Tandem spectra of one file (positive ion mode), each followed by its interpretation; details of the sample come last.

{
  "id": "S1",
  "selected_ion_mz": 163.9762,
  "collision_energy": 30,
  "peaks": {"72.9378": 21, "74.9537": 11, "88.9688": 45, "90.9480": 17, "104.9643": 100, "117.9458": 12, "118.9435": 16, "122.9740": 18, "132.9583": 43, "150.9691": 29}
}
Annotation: Reads as inorganic or metal-containing ion. Confidence 0.80. Retention time: 18.8 min.

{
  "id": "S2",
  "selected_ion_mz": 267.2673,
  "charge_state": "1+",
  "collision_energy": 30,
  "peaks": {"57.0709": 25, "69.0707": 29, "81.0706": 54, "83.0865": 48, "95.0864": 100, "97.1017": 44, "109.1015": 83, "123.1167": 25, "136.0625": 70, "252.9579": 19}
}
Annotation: C18H35O+; most likely C18H34O as [M+H]+. No structure assigned. Class: Fatty Acyls. Confidence 0.71. Retention time: 18.8 min.
Peak formulas, by exact mass: m/z 123.1167 C9H15+; m/z 109.1015 C8H13+; m/z 97.1017 C7H13+; m/z 95.0864 C7H11+; m/z 83.0865 C6H11+; m/z 81.0706 C6H9+; m/z 69.0707 C5H9+; m/z 57.0709 C4H9+

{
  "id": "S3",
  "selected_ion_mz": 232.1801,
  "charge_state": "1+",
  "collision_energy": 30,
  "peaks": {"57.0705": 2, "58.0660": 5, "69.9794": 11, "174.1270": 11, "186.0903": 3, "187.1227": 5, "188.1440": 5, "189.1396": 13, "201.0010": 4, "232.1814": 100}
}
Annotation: Ion formula probably C14H22N3+. A better scan would help confirm this. Retention time: 18.8 min.

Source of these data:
Sample origin: Homo sapiens
Instrument: Agilent 6545 QTOF
Preparation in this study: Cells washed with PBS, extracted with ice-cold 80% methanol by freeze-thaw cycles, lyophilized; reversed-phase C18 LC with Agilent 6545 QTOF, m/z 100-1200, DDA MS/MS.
Sample: genotype: control (empty vector); material: breast cancer cells; extract: 80% methanol; strain: MDA-MB-231; chromatography: Reversed phase; Agilent InfityLab Poroshell 120 SB-C18 (100 x 2.1mm, 2.7um)
Project: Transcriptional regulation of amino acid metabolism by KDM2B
